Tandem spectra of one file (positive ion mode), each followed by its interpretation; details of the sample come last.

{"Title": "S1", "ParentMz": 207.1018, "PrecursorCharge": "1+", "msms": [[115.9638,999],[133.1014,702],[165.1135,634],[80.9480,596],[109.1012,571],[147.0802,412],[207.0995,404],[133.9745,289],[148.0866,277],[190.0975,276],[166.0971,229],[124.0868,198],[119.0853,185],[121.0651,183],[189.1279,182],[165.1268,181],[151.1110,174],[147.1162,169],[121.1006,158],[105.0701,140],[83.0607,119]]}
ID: Tentative composition C12H15O3+. RT = 10.3 min

{"Title": "S2", "ParentMz": 331.2481, "msms": [[313.2146,999],[121.1014,364,"C9H13+"],[239.1794,343],[171.1172,326,"C13H15+ loss of C5H20O5"],[159.1168,324,"C12H15+ loss of C6H20O5"],[299.1631,322],[271.1697,304],[133.1013,300,"C10H13+ loss of C8H22O5"],[95.0857,295,"C7H11+"],[253.1955,289],[197.1326,283],[81.0700,274,"C6H9+"],[173.1331,272,"C13H17+ loss of C5H18O5"],[213.1639,268,"C16H21+ loss of C2H14O5"],[145.1010,261,"C11H13+ loss of C7H22O5"],[109.1011,253,"C8H13+"],[219.1382,251],[299.2004,241],[93.0699,237,"C7H9+"],[119.0858,232,"C9H11+"],[185.1326,230],[91.0543,227,"C7H7+"],[183.1174,227],[249.1858,213,"C16H25O2+ loss of C2H10O3"],[111.0442,137,"C6H7O2+"],[211.1476,136],[281.1894,135],[169.1036,131]]}
ID: Composition C18H35O5+; not identified further. This scan alone may not settle the call. RT = 10.5 min

{"Title": "S3", "ParentMz": 447.2377, "PrecursorCharge": "1+", "msms": [[417.1880,999],[339.1600,634],[311.1619,469],[119.0857,407,"C9H11+"],[213.1269,404,"C15H17O+"],[145.1012,404,"C11H13+"],[389.1953,403,"C22H29O6+ loss of C3H6O"],[147.0804,399,"C10H11O+"],[159.1159,398,"C12H15+"],[329.1753,384,"C20H25O4+ loss of C5H10O3"],[371.1819,376],[265.1588,366,"C19H21O+ loss of C6H14O6"],[227.1068,343,"C15H15O2+"],[107.0855,342,"C8H11+"],[137.0958,340,"C9H13O+"],[163.0752,339,"C10H11O2+"],[215.1068,333,"C14H15O2+"],[175.0760,320,"C11H11O2+"],[400.1801,320],[161.0958,316,"C11H13O+"],[133.1014,311,"C10H13+"],[109.1014,302,"C8H13+"],[199.1123,299,"C14H15O+"],[251.1430,296,"C18H19O+ loss of C7H16O6"],[95.0856,294,"C7H11+"],[281.1186,294],[171.1163,293,"C13H15+"],[315.1577,292,"C19H23O4+ loss of C6H12O3"]]}
ID: Tentative composition C25H35O7+. RT = 8.9 min

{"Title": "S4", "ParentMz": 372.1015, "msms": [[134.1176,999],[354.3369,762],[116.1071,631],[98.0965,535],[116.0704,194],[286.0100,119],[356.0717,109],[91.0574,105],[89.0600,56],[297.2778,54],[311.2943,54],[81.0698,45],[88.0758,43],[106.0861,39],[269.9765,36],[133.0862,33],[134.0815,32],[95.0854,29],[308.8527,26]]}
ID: Fragments with one fitting formula: 134.1176 C6H16NO2+, 116.1071 C6H14NO+, 116.0704 C5H10NO2+, 98.0965 C6H12N+, 89.0600 C4H9O2+. RT = 11.2 min

{"Title": "S5", "ParentMz": 311.1640, "PrecursorCharge": "1+", "msms": [[135.0441,999,"C8H7O2+ loss of C12H16O"],[161.0962,430,"C11H13O+ loss of C9H10O2"],[283.1328,314,"C18H19O3+ loss of C2H4"],[251.1065,103,"C17H15O2+ loss of C3H8O"],[279.1014,94],[311.1638,85,"C20H23O3+ precursor"],[95.0855,83,"C7H11+"],[279.2321,80],[121.1012,77,"C9H13+ loss of C11H10O3"],[237.0919,70,"C16H13O2+ loss of C4H10O"],[109.1013,69,"C8H13+"],[81.0700,58,"C6H9+"],[107.0856,41,"C8H11+"],[261.2210,39],[237.1279,38],[135.1168,37],[279.1383,35],[93.0699,34],[251.1434,33],[83.0858,32],[209.1326,32],[123.1164,30],[133.1011,25]]}
ID: [M+H]+ of C20H22O3; probably Avobenzone, COc1ccc(C(=O)CC(=O)c2ccc(C(C)(C)C)cc2)cc1 or a near isomer. Class: Linear 1,3-diarylpropanoids. RT = 10.4 min.
Chance of each structure for C20H22O3 [M+H]+: Avobenzone, COc1ccc(C(=O)CC(=O)c2ccc(C(C)(C)C)cc2)cc1 0.13; something else 0.87

{"Title": "S6", "ParentMz": 445.2594, "PrecursorCharge": "1+", "msms": [[445.2637,999,"C26H37O6+ precursor"],[157.1014,600,"C12H13+"],[81.0699,543,"C6H9+"],[107.0859,526,"C8H11+"],[133.1011,322,"C10H13+"],[119.0857,322,"C9H11+"],[121.1014,313,"C9H13+"],[109.1013,309,"C8H13+"],[95.0855,302,"C7H11+"],[105.0701,300,"C8H9+"],[187.1122,281,"C13H15O+"],[335.1638,276],[159.1172,259,"C12H15+"],[131.0855,255,"C10H11+"],[335.2021,248,"C23H27O2+ loss of C3H10O4"],[93.0700,247,"C7H9+"],[225.1285,245],[137.0964,221,"C9H13O+"],[367.2294,219],[159.0804,213,"C11H11O+"],[121.0651,213,"C8H9O+"],[395.2212,210,"C25H31O4+ loss of CH6O2"],[339.1949,209,"C22H27O3+ loss of C4H10O3"],[265.1591,209,"C19H21O+ loss of C7H16O5"],[163.1120,208,"C11H15O+"],[385.1992,206,"C23H29O5+ loss of C3H8O"],[219.1016,206,"C13H15O3+"],[191.1066,205,"C12H15O2+"]]}
ID: Tentative composition C26H37O6+. RT = 10.2 min

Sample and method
Source given for the study: environmental samples
Instrument: Q Exactive
Extract: solid phase extraction (PPL), methanol
Method: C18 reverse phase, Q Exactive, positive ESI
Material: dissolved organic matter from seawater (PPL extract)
Title: Lab ETNP 2017 and 2018
